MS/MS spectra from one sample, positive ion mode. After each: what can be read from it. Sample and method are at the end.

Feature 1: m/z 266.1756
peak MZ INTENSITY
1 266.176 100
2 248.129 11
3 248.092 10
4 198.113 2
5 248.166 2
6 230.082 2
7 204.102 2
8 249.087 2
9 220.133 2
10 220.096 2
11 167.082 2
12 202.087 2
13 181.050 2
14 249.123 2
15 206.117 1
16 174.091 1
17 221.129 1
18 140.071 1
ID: Fragments with one fitting formula: 140.071 C7H10NO2+. Elutes at 148 s.

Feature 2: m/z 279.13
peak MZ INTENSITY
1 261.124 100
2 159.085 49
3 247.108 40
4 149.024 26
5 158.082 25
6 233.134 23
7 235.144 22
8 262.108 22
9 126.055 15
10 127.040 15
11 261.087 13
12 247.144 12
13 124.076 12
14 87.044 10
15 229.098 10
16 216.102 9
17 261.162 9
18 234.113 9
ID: Fragments with one fitting formula: 87.044 C4H7O2+. Elutes at 148 s.

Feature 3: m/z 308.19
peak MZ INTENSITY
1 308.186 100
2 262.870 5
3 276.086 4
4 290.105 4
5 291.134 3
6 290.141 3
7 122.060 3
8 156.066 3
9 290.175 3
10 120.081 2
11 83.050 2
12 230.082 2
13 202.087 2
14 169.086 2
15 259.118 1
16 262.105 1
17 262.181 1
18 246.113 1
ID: Fragments with one fitting formula: 120.081 C8H10N+, 83.050 C5H7O+. Possible markers: 120.081 (phenylalanine immonium). Elutes at 178 s.

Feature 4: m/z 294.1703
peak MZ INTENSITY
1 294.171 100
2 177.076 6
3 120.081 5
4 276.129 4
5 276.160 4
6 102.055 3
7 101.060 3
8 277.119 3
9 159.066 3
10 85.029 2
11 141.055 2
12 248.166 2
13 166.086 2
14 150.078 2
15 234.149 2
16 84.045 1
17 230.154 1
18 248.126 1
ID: Fragments with one fitting formula: 159.066 C7H11O4+, 150.078 C6H8N5+, 141.055 C7H9O3+, 120.081 C8H10N+, 102.055 C4H8NO2+, 101.060 C5H9O2+, 85.029 C4H5O2+, 84.045 C4H6NO+. Possible markers: 120.081 (phenylalanine immonium), 84.045 (glutamate or glutamine fragment). Elutes at 152 s.

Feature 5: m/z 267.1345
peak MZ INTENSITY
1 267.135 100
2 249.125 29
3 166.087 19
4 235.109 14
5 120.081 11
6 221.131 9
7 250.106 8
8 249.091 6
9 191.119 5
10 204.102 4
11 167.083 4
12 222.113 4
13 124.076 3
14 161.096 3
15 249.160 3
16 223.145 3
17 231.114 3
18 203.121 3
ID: Fragments with one fitting formula: 124.076 C7H10NO+, 120.081 C8H10N+. Possible markers: 120.081 (phenylalanine immonium). Elutes at 152 s.

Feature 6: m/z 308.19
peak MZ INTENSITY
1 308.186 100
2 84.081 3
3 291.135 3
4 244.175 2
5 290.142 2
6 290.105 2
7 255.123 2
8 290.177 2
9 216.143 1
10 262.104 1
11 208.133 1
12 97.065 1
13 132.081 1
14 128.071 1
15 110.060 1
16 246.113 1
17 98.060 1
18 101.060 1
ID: Fragments with one fitting formula: 132.081 C9H10N+, 101.060 C5H9O2+, 98.060 C5H8NO+, 97.065 C6H9O+, 84.081 C5H10N+. Possible markers: 84.081 (lysine or pipecolate immonium). Elutes at 154 s.

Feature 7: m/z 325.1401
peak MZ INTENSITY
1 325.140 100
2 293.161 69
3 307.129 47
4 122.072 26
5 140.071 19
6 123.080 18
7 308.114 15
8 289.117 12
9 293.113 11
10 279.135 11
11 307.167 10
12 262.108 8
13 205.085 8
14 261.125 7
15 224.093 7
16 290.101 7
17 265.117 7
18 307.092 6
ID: Fragments with one fitting formula: 140.071 C7H10NO2+, 122.072 C6H8N3+. Elutes at 156 s.

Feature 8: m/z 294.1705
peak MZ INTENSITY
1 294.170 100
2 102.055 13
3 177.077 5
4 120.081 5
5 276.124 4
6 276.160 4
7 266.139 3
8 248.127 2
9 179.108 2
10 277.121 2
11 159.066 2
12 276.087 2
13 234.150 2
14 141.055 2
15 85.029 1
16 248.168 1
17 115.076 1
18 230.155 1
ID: Fragments with one fitting formula: 159.066 C7H11O4+, 141.055 C7H9O3+, 120.081 C8H10N+, 115.076 C6H11O2+, 102.055 C4H8NO2+, 85.029 C4H5O2+. Possible markers: 120.081 (phenylalanine immonium). Elutes at 158 s.

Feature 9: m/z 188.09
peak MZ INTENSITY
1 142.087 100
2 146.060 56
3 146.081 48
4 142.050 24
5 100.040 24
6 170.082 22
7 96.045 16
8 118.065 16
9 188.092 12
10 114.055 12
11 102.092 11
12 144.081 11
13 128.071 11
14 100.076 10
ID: Fragments with one fitting formula: 146.081 C6H12NO3+, 142.050 C6H8NO3+, 114.055 C5H8NO2+, 102.092 C5H12NO+, 100.076 C5H10NO+, 100.040 C4H6NO2+, 96.045 C5H6NO+. Elutes at 151 s.

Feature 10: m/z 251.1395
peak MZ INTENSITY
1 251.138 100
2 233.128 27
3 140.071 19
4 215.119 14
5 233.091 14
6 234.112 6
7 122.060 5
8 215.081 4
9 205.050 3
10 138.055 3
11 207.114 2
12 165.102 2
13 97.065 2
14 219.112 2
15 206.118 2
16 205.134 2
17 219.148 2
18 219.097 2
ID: Fragments with one fitting formula: 140.071 C7H10NO2+, 122.060 C7H8NO+, 97.065 C6H9O+. Elutes at 162 s.

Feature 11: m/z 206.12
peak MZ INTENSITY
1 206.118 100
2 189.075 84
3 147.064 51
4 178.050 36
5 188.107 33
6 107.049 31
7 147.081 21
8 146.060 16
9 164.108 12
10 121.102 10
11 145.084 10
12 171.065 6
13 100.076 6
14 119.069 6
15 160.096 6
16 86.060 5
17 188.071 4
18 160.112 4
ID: Fragments with one fitting formula: 164.108 C10H14NO+, 100.076 C5H10NO+, 86.060 C4H8NO+. Elutes at 153 s.

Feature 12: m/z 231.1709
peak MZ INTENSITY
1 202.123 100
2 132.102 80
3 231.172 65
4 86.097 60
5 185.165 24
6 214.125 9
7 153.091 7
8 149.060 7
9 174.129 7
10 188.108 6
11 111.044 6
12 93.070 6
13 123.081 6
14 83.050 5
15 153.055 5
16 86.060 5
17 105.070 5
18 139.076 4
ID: Fragments with one fitting formula: 132.102 C6H14NO2+, 123.081 C8H11O+, 93.070 C7H9+, 86.097 C5H12N+, 83.050 C5H7O+. Possible markers: 86.097 (leucine or isoleucine immonium). Elutes at 163 s.

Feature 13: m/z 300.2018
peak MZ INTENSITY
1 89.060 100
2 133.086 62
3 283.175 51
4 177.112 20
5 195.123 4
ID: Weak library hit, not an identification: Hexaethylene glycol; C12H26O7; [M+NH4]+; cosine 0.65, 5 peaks. Fragments with one fitting formula: 89.060 C4H9O2+. Possible markers: 89.060 (polyethylene glycol unit). Elutes at 170 s.

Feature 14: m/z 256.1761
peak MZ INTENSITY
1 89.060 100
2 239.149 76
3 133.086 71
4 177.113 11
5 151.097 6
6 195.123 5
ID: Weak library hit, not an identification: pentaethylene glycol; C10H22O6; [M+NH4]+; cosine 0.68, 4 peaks. Fragments with one fitting formula: 151.097 C6H15O4+. Elutes at 146 s.

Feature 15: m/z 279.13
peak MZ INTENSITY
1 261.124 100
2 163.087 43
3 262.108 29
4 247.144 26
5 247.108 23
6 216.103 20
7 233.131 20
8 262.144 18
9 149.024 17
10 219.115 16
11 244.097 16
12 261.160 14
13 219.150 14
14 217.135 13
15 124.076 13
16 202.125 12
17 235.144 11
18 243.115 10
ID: Fragments with one fitting formula: 124.076 C7H10NO+. Elutes at 162 s.

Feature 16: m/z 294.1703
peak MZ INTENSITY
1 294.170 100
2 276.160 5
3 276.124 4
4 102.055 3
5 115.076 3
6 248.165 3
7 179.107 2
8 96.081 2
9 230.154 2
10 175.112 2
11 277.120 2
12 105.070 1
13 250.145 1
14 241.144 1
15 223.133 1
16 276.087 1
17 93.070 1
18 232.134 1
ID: Fragments with one fitting formula: 115.076 C6H11O2+, 105.070 C8H9+, 102.055 C4H8NO2+, 96.081 C6H10N+, 93.070 C7H9+. Elutes at 164 s.

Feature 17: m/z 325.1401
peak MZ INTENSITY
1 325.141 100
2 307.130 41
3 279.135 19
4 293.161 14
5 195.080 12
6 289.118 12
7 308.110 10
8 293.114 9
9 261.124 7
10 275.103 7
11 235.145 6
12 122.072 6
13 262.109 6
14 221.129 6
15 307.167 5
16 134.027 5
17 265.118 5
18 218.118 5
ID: Fragments with one fitting formula: 122.072 C6H8N3+. Elutes at 150 s.

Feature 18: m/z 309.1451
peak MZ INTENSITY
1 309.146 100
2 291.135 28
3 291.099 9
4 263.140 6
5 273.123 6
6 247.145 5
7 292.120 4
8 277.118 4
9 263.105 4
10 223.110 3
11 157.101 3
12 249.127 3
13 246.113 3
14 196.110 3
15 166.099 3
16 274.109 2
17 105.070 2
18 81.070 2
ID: Fragments with one fitting formula: 157.101 C12H13+, 105.070 C8H9+, 81.070 C6H9+. Elutes at 147 s.

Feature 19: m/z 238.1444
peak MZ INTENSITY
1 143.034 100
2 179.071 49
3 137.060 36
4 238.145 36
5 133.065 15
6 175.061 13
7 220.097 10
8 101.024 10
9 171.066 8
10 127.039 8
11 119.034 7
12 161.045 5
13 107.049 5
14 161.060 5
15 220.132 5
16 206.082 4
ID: Fragments with one fitting formula: 127.039 C6H7O3+, 107.049 C7H7O+, 101.024 C4H5O3+. Elutes at 153 s.

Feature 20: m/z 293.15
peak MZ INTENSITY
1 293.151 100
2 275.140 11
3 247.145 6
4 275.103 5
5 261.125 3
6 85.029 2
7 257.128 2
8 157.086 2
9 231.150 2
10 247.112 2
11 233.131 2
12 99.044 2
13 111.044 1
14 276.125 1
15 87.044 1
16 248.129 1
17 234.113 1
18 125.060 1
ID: Fragments with one fitting formula: 157.086 C8H13O3+, 125.060 C7H9O2+, 111.044 C6H7O2+, 99.044 C5H7O2+, 87.044 C4H7O2+, 85.029 C4H5O2+. Elutes at 154 s.

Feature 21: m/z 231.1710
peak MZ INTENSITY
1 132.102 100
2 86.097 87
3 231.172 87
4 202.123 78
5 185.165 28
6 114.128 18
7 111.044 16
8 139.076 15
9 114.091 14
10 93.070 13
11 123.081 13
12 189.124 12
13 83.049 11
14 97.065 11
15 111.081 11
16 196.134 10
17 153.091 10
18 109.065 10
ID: Fragments with one fitting formula: 132.102 C6H14NO2+, 123.081 C8H11O+, 114.128 C7H16N+, 114.091 C6H12NO+, 111.081 C7H11O+, 109.065 C7H9O+, 97.065 C6H9O+, 93.070 C7H9+, 86.097 C5H12N+, 83.049 C5H7O+. Possible markers: 86.097 (leucine or isoleucine immonium). Elutes at 157 s.

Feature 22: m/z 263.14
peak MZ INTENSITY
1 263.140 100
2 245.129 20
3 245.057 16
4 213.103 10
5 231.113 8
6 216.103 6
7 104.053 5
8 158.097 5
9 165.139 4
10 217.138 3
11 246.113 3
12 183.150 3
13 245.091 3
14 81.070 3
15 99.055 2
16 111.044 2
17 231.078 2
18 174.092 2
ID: Fragments with one fitting formula: 165.139 C10H17N2+, 158.097 C11H12N+, 111.044 C6H7O2+, 99.055 C4H7N2O+, 81.070 C6H9+. Elutes at 177 s.

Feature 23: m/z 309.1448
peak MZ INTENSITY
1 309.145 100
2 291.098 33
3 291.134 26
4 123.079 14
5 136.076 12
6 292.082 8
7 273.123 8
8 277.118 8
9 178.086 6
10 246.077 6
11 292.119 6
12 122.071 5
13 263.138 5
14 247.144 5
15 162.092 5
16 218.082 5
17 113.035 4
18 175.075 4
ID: Fragments with one fitting formula: 136.076 C8H10NO+, 122.071 C6H8N3+, 113.035 C4H5N2O2+. Possible markers: 136.076 (tyrosine immonium). Elutes at 178 s.

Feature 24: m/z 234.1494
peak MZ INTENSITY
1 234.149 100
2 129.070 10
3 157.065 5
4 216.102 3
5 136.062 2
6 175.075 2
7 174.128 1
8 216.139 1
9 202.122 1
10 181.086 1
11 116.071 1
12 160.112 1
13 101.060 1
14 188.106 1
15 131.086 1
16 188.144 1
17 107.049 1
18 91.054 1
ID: Fragments with one fitting formula: 174.128 C12H16N+, 160.112 C11H14N+, 131.086 C10H11+, 129.070 C10H9+, 116.071 C5H10NO2+, 101.060 C5H9O2+, 91.054 C7H7+. Elutes at 173 s.

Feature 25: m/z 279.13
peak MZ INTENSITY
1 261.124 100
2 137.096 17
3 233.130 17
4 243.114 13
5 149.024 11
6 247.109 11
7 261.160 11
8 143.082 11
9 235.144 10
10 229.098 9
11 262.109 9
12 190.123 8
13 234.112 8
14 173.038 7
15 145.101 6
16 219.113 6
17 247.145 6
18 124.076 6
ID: Fragments with one fitting formula: 143.082 C6H11N2O2+, 137.096 C9H13O+, 124.076 C7H10NO+. Elutes at 172 s.

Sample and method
Source given for the study: environmental samples
Mass spectrometer: Q Exactive
Preparation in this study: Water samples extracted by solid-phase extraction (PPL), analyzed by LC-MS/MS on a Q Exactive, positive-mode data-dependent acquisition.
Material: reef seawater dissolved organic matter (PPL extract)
Extract: solid-phase extraction (PPL)
Setting: coral reef, Moorea
Project: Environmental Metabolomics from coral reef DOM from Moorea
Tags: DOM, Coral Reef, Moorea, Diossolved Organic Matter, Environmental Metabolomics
